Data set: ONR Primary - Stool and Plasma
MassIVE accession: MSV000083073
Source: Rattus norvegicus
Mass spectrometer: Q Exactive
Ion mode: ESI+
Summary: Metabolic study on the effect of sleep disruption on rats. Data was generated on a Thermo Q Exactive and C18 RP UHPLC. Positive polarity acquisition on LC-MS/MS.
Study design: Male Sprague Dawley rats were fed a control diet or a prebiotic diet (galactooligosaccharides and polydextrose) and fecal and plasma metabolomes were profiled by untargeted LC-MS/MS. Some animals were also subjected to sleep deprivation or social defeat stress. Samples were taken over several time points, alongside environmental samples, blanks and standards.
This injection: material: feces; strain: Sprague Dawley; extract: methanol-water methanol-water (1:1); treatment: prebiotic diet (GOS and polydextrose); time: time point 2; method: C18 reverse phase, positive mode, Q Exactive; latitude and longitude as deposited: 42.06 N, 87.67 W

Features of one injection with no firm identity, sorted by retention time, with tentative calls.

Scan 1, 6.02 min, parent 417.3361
60.0451[10], 67.0548[9] (C5H7+), 69.0705[15] (C5H9+), 81.0705[24] (C6H9+), 83.0861[9] (C6H11+), 95.0860[30] (C7H11+), 97.1017[9] (C7H13+), 106.0500[23],
107.0859[11] (C8H11+), 109.1015[21] (C8H13+), 116.0343[9], 121.1013[17] (C9H13+), 123.1167[9] (C9H15+), 135.1170[11] (C10H15+), 145.0606[76], 145.1012[8] (C11H13+),
147.1170[14] (C11H15+), 149.0959[9] (C10H13O+), 149.1326[13] (C11H17+), 159.0805[10] (C11H11O+), 159.1174[10] (C12H15+), 165.0910[11] (C10H13O2+), 175.1118[25] (C12H15O+), 201.1273[20] (C14H17O+),
215.1436[22] (C15H19O+), 233.1537[10] (C15H21O2+ (C12H24O lost)), 237.2202[11], 245.1523[10], 287.2016[8] (C19H27O2+ (C8H18O lost)), 312.2534[13], 381.2728[12], 381.3145[20] (C27H41O+ (2 H2O lost)),
399.2836[11], 399.3268[100] (C27H43O2+ (H2O lost)), 400.3284[12], 417.3364[55] (precursor)
Call: C27H45O3+; most likely C27H44O3 as [M+H]+. No structure assigned. Likely class: Steroids and steroid derivatives. (p = 0.75).
Candidates for C27H44O3 [M+H]+, with the chance of each: 3beta,26-dihydroxycholest-5-en-7-one, CC(CO)CCCC(C)C1CCC2C3C(=O)C=C4CC(O)CCC4(C)C3CCC12C 0.14 | 7-keto-25-hydroxycholesterol, CC(CCCC(C)(C)O)C1CCC2C3C(=O)C=C4CC(O)CCC4(C)C3CCC12C 0.04 | CC(CCC(C)(C)O)C1CCC2C3C(=O)C=C4CC(C)(O)CCC4(C)C3CCC12C 0.03 | something else 0.79

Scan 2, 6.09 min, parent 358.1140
69.0704[3], 74.9905[11] (C2H3OS+), 81.0705[10] (C6H9+), 87.0446[21] (C4H7O2+), 88.0222[8] (C3H6NS+), 91.0215[11] (C3H7OS+), 93.0702[5] (C7H9+), 95.0860[9] (C7H11+),
107.0860[6] (C8H11+), 119.0856[5] (C9H11+), 121.1011[7] (C9H13+), 123.1171[4] (C9H15+), 133.0319[100] (C5H9O2S+), 135.1167[10] (C10H15+), 148.0424[15] (C5H10NO2S+), 149.1329[6] (C11H17+),
151.0752[13] (C9H11O2+), 159.1171[6] (C12H15+ (C4H9NO4S2 lost)), 161.0620[3], 161.1326[6] (C12H17+ (C4H7NO4S2 lost)), 162.1357[3], 163.0750[8] (C10H11O2+ (C6H13NO2S2 lost)), 175.1478[6] (C13H19+ (C3H5NO4S2 lost)), 177.0907[6] (C11H13O2+ (C5H11NO2S2 lost)),
185.0957[7] (C13H13O+ (C3H11NO3S2 lost)), 187.1120[5] (C13H15O+ (C3H9NO3S2 lost)), 188.1151[4], 191.1056[4], 215.1798[4], 234.7639[4], 248.8134[3], 250.0885[6],
279.0928[10] (C14H17NO3S+•), 310.1110[5] (C15H20NO4S+ (CH4S lost)), 316.1982[9]
Call: Best ion formula, uncertain: C16H24NO4S2+. (p = 0.54)

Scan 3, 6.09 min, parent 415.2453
81.0704[9] (C6H9+), 93.0701[5] (C7H9+), 95.0859[10] (C7H11+), 107.0855[7] (C8H11+), 119.0858[11] (C9H11+), 123.1176[4] (C9H15+), 135.1170[7] (C10H15+), 149.1322[8] (C11H17+),
159.1166[7] (C12H15+), 161.1324[9] (C12H17+), 325.0056[5], 385.2392[5], 397.3092[12], 415.2446[100] (precursor)
Call: Best ion formula, uncertain: C23H36NaO5+. This scan alone may not settle the call. (p = 0.73)

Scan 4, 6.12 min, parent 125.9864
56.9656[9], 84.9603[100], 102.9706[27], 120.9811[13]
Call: Likely calcium adduct ion: CaC3H4NO2+. (p = 0.65)

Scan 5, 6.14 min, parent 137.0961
55.9352[39], 67.0549[24] (C5H7+ (C4H6O lost)), 69.0344[6] (C4H5O+ (C5H8 lost)), 73.0990[6], 81.0704[36] (C6H9+ (C3H4O lost)), 90.8646[7], 91.0544[10] (C7H7+ (C2H6O lost)), 91.9001[11],
93.0637[6], 93.0699[7] (C7H9+ (C2H4O lost)), 95.0860[31] (C7H11+ (C2H2O lost)), 109.1016[20] (C8H13+ (CO lost)), 119.0860[17] (C9H11+ (H2O lost)), 122.0731[8] (C8H10O+•), 128.9506[37], 137.0960[100] (precursor)
Call: Composition C9H13O+; not identified further. (p = 1.00)

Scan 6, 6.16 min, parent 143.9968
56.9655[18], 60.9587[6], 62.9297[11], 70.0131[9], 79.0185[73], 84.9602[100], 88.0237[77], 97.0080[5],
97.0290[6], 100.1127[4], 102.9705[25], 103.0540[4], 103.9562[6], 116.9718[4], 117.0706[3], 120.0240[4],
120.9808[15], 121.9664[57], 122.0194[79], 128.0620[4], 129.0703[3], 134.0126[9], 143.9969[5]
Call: By mass alone: 97.0290 C5H5O2+, 79.0185 C5H3O+.

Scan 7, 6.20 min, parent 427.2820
69.0705[4] (C5H9+), 81.0707[3] (C6H9+), 95.0861[8] (C7H11+), 98.0777[3], 100.0757[3], 107.0863[4] (C8H11+), 109.1014[3] (C8H13+), 121.1013[5] (C9H13+),
123.0807[4] (C8H11O+), 135.1167[4] (C10H15+), 149.0960[14] (C10H13O+), 161.1317[4], 411.0626[3], 427.2829[100] (precursor)
Call: C25H40NaO4+; most likely C25H40O4 as [M+Na]+. No structure assigned. This scan alone may not settle the call. (p = 0.72)

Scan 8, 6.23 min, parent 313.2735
55.0550[31] (C4H7+), 57.0707[29] (C4H9+), 67.0549[36] (C5H7+), 69.0706[76] (C5H9+), 71.0862[27] (C5H11+), 81.0705[94] (C6H9+), 83.0861[85] (C6H11+), 93.0705[23] (C7H9+),
95.0860[79] (C7H11+), 97.1016[85] (C7H13+), 105.0703[19] (C8H9+), 107.0861[26] (C8H11+), 109.1013[46] (C8H13+), 111.1170[35] (C8H15+), 119.0857[33] (C9H11+ (C10H26O3 lost)), 121.1015[37] (C9H13+ (C10H24O3 lost)),
123.1169[32] (C9H15+ (C10H22O3 lost)), 133.1011[56] (C10H13+ (C9H24O3 lost)), 135.1168[37] (C10H15+ (C9H22O3 lost)), 137.0960[15] (C9H13O+ (C10H24O2 lost)), 139.1117[17] (C9H15O+ (C10H22O2 lost)), 147.1165[35] (C11H15+ (C8H22O3 lost)), 149.1326[35] (C11H17+ (C8H20O3 lost)), 151.1118[14] (C10H15O+ (C9H22O2 lost)),
151.1478[14] (C11H19+ (C8H18O3 lost)), 161.1323[31] (C12H17+ (C7H20O3 lost)), 163.1485[27] (C12H19+ (C7H18O3 lost)), 165.1270[20] (C11H17O+ (C8H20O2 lost)), 165.1633[16] (C12H21+ (C7H16O3 lost)), 175.1480[23], 179.1794[18] (C13H23+ (C6H14O3 lost)), 185.0960[56],
189.1633[19], 245.2263[100] (C18H29+ (CH8O3 lost)), 263.2367[77] (C18H31O+ (CH6O2 lost)), 267.1752[15]
Call: Likely the lipid FA 18:1;O methyl ester (C19H36O3, [M+H]+). (p = 0.73)

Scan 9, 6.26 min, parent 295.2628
55.0550[25] (C4H7+), 57.0706[23] (C4H9+), 67.0549[30] (C5H7+), 69.0705[63] (C5H9+), 71.0862[17] (C5H11+), 79.0548[11] (C6H7+), 81.0704[73] (C6H9+), 83.0861[63] (C6H11+),
91.0545[11] (C7H7+), 93.0702[21] (C7H9+), 95.0859[72] (C7H11+), 97.0652[12] (C6H9O+ (C13H26O lost)), 97.1015[57] (C7H13+ (C12H22O2 lost)), 105.0700[17] (C8H9+ (C11H26O2 lost)), 107.0858[22] (C8H11+ (C11H24O2 lost)), 109.1014[51] (C8H13+ (C11H22O2 lost)),
111.0808[11] (C7H11O+ (C12H24O lost)), 111.1170[28] (C8H15+ (C11H20O2 lost)), 119.0857[25] (C9H11+ (C10H24O2 lost)), 121.1013[28] (C9H13+ (C10H22O2 lost)), 123.1169[28] (C9H15+ (C10H20O2 lost)), 133.1012[35] (C10H13+ (C9H22O2 lost)), 135.1168[34] (C10H15+ (C9H20O2 lost)), 137.0959[12] (C9H13O+ (C10H22O lost)),
137.1323[15] (C10H17+ (C9H18O2 lost)), 147.1169[33] (C11H15+ (C8H20O2 lost)), 149.1324[31] (C11H17+ (C8H18O2 lost)), 151.1118[15] (C10H15O+ (C9H20O lost)), 161.1324[28] (C12H17+ (C7H18O2 lost)), 163.1481[23] (C12H19+ (C7H16O2 lost)), 165.1274[13] (C11H17O+ (C8H18O lost)), 175.1481[22],
189.1634[13], 221.2259[22] (C16H29+ (C3H6O2 lost)), 245.2262[100] (C18H29+ (CH6O2 lost)), 263.2366[80] (C18H31O+ (CH4O lost))
Call: A weak lead: FA 18:1;O methyl ester, C19H36O3, [M+H-H2O]+. (p = 0.66)

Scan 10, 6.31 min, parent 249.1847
57.0706[26] (C4H9+ (C12H16O2 lost)), 81.0706[7] (C6H9+ (C10H16O2 lost)), 83.1158[7], 91.9016[8], 95.0861[11] (C7H11+ (C9H14O2 lost)), 155.9658[8], 193.1227[55] (C12H17O2+ (C4H8 lost)), 249.1848[100] (precursor)
Call: [M+H]+ of C16H24O2; best candidate, uncertain: 3',5'-Bis(tert-butyl)-4'-hydroxyacetophenone, CC(=O)c1cc(C(C)(C)C)c(O)c(C(C)(C)C)c1. (p = 0.55).
Candidates for C16H24O2 [M+H]+, with the chance of each: 3',5'-Bis(tert-butyl)-4'-hydroxyacetophenone, CC(=O)c1cc(C(C)(C)C)c(O)c(C(C)(C)C)c1 0.55 | something else 0.45

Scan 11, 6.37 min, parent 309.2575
55.0551[2] (C4H7+), 67.0549[4] (C5H7+), 71.0862[2], 79.0549[3] (C6H7+), 81.0704[7] (C6H9+), 83.0858[3] (C6H11+), 91.8991[3], 93.0701[5] (C7H9+),
95.0859[7] (C7H11+), 97.0651[3], 105.0701[6] (C8H9+), 107.0859[8] (C8H11+), 109.1013[6] (C8H13+), 111.0266[2], 119.0856[5] (C9H11+ (C14H22 lost)), 121.1012[4] (C9H13+ (C14H20 lost)),
133.1021[3] (C10H13+ (C13H20 lost)), 135.1169[5] (C10H15+ (C13H18 lost)), 145.1012[54] (C11H13+ (C12H20 lost)), 147.1167[7] (C11H15+ (C12H18 lost)), 149.1325[17] (C11H17+ (C12H16 lost)), 159.1169[5] (C12H15+ (C11H18 lost)), 161.1326[7] (C12H17+ (C11H16 lost)), 163.1477[3] (C12H19+ (C11H14 lost)),
167.0881[11], 173.1331[3] (C13H17+ (C10H16 lost)), 175.1487[3] (C13H19+ (C10H14 lost)), 185.1336[2] (C14H17+ (C9H16 lost)), 187.1478[3] (C14H19+ (C9H14 lost)), 199.1484[8] (C15H19+ (C8H14 lost)), 201.1635[12] (C15H21+ (C8H12 lost)), 213.1640[5] (C16H21+ (C7H12 lost)),
214.1671[2], 215.1789[11] (C16H23+ (C7H10 lost)), 227.1793[6] (C17H23+ (C6H10 lost)), 309.2574[100] (precursor)
Call: Best ion formula, uncertain: C23H33+. (p = 0.58)

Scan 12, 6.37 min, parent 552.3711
89.8780[6], 95.0859[11] (C7H11+), 96.9705[7], 136.9556[6], 151.0752[100] (C9H11O2+), 165.0909[12] (C10H13O2+), 177.0908[17] (C11H13O2+), 191.1067[50] (C12H15O2+),
205.1223[17] (C13H17O2+), 287.2341[6], 413.3409[23]
Call: Best ion formula, uncertain: C25H55NNaO10+. This ion alone may not settle the call. (p = 0.62)

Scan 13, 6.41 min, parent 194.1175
58.0659[16] (C3H8N+ (C8H8O2 lost)), 81.0708[2], 91.9005[4], 95.0854[3] (C7H11+ (C4H5NO2 lost)), 107.0491[3] (C7H7O+ (C4H9NO lost)), 109.1015[5] (C8H13+ (C3H3NO2 lost)), 109.1348[2], 111.9690[2],
115.1174[2], 134.9916[2], 135.0441[55] (C8H7O2+ (C3H9N lost)), 135.1171[3] (C10H15+ (CHNO2 lost)), 136.0478[2], 167.0853[2], 194.1176[100] (precursor)
Call: [M]+ of C11H16NO2; best candidate, uncertain: (4-carboxyphenyl)methyl-trimethylazanium, C[N+](C)(C)Cc1ccc(C(=O)O)cc1. (p = 0.56).
Candidates for C11H16NO2 [M]+, with the chance of each: (4-carboxyphenyl)methyl-trimethylazanium, C[N+](C)(C)Cc1ccc(C(=O)O)cc1 0.56 | (3-carboxyphenyl)methyl-trimethylazanium, C[N+](C)(C)Cc1cccc(C(=O)O)c1 0.06 | something else 0.38

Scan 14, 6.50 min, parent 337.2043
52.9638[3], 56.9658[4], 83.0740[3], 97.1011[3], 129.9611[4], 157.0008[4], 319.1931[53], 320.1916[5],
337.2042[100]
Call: By mass alone: 97.1011 C7H13+. Ranked ion formulas (unconfirmed): C19H30ClN2O+ (44% of fragment height).

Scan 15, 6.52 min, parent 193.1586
55.0551[4] (C4H7+ (C9H14O lost)), 58.0659[24], 67.0549[10] (C5H7+ (C8H14O lost)), 71.0499[6] (C4H7O+ (C9H14 lost)), 79.0548[9] (C6H7+ (C7H14O lost)), 81.0704[17] (C6H9+ (C7H12O lost)), 83.0866[5] (C6H11+ (C7H10O lost)), 85.0653[8] (C5H9O+ (C8H12 lost)),
91.0550[5] (C7H7+ (C6H14O lost)), 93.0704[16] (C7H9+ (C6H12O lost)), 95.0859[34] (C7H11+ (C6H10O lost)), 97.0654[8] (C6H9O+ (C7H12 lost)), 105.0703[15] (C8H9+ (C5H12O lost)), 107.0856[12] (C8H11+ (C5H10O lost)), 109.1015[24] (C8H13+ (C5H8O lost)), 111.0805[7] (C7H11O+ (C6H10 lost)),
119.0855[24] (C9H11+ (C4H10O lost)), 121.1013[13] (C9H13+ (C4H8O lost)), 133.1012[31] (C10H13+ (C3H8O lost)), 135.0441[80], 135.1169[14] (C10H15+ (C3H6O lost)), 137.0950[5], 147.1176[22] (C11H15+ (C2H6O lost)), 149.1323[15] (C11H17+ (C2H4O lost)),
175.1483[81] (C13H19+ (H2O lost)), 189.0434[5], 193.1588[100] (precursor)
Call: C13H21O+; most likely C13H20O as [M+H]+. No structure assigned. (p = 0.81)
